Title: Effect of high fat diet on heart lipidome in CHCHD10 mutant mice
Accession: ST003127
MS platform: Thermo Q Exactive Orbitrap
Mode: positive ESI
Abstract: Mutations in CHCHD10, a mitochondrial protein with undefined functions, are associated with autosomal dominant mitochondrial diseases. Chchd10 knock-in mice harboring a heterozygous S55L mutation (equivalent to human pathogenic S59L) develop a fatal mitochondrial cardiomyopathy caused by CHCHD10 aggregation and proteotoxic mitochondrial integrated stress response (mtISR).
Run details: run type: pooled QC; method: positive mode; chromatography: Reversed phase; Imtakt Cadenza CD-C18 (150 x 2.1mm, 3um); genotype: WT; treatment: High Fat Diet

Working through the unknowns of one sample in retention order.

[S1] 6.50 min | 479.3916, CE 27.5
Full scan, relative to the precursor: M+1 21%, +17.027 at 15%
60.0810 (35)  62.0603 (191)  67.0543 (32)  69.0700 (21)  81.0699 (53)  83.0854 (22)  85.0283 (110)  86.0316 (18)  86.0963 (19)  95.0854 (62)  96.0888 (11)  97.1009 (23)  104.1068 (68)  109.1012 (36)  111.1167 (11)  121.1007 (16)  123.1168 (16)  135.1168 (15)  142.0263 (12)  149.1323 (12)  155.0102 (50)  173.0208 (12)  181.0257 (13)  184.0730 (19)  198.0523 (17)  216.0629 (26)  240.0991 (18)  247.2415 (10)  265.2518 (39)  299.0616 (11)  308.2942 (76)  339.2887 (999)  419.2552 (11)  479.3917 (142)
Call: Composition C29H52NO4+; not identified further. Likely class: Fatty Acyls. What was isolated is the M+1 isotope of that ion. Confidence 0.96.

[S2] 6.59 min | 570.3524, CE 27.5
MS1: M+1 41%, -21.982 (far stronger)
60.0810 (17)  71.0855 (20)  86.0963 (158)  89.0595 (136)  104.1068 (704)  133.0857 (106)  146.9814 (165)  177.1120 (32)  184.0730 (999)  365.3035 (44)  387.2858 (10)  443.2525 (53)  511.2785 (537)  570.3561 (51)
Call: Precursor loses C3H9N to 511.2785. Likely the lipid LPC 22:5 (C30H52NO7P, [M+H]+). A better scan would help confirm this. Confidence 0.84.

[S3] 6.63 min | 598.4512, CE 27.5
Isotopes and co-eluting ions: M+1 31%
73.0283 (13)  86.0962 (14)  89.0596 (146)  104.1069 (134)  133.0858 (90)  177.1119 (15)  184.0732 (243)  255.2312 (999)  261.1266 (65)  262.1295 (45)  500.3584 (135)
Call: Fragments: 500.3584 C27H50NO7+, 255.2312 C16H31O2+, 133.0858 C6H13O3+, 89.0596 C4H9O2+. [M+NH4]+ of C30H60O10; a weak lead is CCCCCCCCCCCCCC(=O)OCCOCCOCCOCCOCCOCCOCCOCCO or something close to it. Likely class: Fatty Acyls. Confidence 0.69.
Possible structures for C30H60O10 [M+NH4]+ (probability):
CCCCCCCCCCCCCC(=O)OCCOCCOCCOCCOCCOCCOCCOCCO, p=0.69
none of these, p=0.31

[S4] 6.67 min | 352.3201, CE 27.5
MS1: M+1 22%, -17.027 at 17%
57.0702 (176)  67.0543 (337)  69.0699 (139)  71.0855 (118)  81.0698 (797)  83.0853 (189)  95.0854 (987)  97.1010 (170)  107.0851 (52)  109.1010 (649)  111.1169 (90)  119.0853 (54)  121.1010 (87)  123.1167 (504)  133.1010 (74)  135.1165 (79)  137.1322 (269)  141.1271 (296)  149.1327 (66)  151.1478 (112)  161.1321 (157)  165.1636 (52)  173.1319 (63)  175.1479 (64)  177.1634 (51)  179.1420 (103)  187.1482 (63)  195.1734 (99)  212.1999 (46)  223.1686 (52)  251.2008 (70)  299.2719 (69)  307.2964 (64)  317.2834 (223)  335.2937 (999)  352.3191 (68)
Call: Precursor loses NH3 to 335.2937, H2O + NH3 to 317.2834. A weak lead: FA 22:3, C22H38O2, [M+NH4]+. Confidence 0.54.

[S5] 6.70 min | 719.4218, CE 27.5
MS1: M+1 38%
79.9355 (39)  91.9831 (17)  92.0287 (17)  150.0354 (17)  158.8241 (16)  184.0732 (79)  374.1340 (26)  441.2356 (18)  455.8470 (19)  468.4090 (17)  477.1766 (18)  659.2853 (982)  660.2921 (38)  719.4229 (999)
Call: Best ion formula, uncertain: C40H60N2NaO8+. Another ion of the same compound would help confirm this.

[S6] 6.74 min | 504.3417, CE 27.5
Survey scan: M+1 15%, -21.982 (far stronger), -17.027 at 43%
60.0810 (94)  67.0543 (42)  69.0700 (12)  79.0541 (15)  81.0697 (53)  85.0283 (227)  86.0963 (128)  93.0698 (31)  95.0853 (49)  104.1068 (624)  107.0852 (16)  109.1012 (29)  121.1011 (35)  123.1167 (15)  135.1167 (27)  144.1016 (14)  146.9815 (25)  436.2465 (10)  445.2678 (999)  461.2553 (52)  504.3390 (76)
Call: Precursor loses C3H9N to 445.2678. A weak lead: LPC O-16:0, C24H52NO6P, [M+Na]+. Confidence 0.62.

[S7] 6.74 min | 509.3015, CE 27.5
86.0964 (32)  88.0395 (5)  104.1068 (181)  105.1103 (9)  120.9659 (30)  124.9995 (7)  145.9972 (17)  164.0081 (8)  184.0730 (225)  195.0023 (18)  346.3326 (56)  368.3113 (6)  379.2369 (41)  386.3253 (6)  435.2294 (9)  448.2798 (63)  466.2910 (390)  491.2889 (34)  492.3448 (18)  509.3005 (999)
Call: By mass alone: 104.1068 C5H14NO+, 86.0964 C5H12N+. The spectrum may be mixed.

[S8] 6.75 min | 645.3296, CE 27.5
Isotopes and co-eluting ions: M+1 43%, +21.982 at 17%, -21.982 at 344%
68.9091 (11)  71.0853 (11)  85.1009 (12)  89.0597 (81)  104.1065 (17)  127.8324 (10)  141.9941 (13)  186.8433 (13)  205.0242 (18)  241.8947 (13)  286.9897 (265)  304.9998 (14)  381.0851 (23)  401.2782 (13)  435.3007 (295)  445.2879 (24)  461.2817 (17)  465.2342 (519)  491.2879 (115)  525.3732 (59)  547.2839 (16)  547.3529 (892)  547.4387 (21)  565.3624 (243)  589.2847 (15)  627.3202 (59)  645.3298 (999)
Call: Precursor loses HPO3 to 565.3624, H3PO4 to 547.3529. [M+Na]+ of C29H55N2O8PS; a weak lead is CCCCCCCCC=CCCCCCCCC(=O)SCCNC(=O)CCNC(=O)C(O)C(C)(C)COP(=O)(O)O or something close to it. Another ion of the same compound would help confirm this. Confidence 0.59.

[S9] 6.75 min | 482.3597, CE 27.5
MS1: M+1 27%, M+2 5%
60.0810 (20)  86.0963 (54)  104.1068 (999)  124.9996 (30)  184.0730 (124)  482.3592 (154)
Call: Likely the lipid LPC O-16:0 (C24H52NO6P, [M+H]+). Confidence 0.84.

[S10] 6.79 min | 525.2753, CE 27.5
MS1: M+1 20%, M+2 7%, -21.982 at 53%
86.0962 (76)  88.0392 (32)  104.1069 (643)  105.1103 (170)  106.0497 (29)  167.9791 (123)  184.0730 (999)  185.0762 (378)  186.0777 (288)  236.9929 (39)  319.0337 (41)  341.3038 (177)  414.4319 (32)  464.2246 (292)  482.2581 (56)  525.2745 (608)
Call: By mass alone: 104.1069 C5H14NO+, 86.0962 C5H12N+.

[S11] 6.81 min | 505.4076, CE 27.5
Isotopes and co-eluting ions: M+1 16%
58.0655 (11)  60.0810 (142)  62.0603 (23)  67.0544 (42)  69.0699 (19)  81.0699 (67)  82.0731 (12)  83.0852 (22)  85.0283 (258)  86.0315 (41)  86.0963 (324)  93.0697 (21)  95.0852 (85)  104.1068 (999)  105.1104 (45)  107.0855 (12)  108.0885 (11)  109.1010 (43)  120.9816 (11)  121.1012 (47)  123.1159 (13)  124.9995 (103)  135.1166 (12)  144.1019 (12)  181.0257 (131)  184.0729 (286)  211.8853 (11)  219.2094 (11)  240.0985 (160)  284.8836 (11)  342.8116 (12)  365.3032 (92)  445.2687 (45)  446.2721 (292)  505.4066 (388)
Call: By mass alone: 104.1068 C5H14NO+, 95.0852 C7H11+, 86.0963 C5H12N+, 85.0283 C4H5O2+, 60.0810 C3H10N+.

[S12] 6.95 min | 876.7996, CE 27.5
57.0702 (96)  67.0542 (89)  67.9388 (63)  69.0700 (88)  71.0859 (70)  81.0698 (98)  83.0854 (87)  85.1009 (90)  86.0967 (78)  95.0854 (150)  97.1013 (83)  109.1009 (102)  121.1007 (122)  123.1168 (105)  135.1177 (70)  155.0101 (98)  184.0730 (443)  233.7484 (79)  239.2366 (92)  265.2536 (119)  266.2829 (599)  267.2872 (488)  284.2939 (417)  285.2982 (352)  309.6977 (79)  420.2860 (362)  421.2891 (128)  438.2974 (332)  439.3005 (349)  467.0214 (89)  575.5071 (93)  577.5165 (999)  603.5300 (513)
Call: By mass alone: 123.1168 C9H15+, 121.1007 C9H13+, 109.1009 C8H13+, 95.0854 C7H11+, 81.0698 C6H9+. The spectrum may be mixed.

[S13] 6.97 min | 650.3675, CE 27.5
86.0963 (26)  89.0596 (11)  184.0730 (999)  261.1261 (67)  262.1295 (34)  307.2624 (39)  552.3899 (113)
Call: Ion C31H58N2O8PS+, likely [M+H]+ of C31H57N2O8PS; structure open. Likely class: Carboxylic acids and derivatives. What was isolated is the M+1 isotope of that ion. Confidence 0.89. The spectrum may be mixed.

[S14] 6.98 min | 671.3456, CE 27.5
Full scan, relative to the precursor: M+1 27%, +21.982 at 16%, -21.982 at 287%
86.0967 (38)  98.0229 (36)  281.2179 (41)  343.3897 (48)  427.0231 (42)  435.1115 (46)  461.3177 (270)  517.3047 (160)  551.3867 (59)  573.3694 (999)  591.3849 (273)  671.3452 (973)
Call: Precursor loses H3PO4 to 573.3694. Ion C31H57N2NaO8PS+, likely [M+Na]+ of C31H57N2O8PS; structure open. Likely class: Carboxylic acids and derivatives. Another ion of the same compound would help confirm this. Confidence 0.89.

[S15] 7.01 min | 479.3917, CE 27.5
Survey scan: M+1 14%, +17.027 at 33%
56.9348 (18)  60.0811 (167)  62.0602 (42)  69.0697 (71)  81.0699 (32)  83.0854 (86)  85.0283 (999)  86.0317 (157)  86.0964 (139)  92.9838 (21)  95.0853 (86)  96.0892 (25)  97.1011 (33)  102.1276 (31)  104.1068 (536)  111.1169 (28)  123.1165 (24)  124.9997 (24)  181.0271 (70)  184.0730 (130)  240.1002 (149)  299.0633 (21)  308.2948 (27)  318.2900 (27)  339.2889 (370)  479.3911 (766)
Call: Composition C29H52NO4+; not identified further. Likely class: Fatty Acyls. What was isolated is the M+1 isotope of that ion. Confidence 0.96.
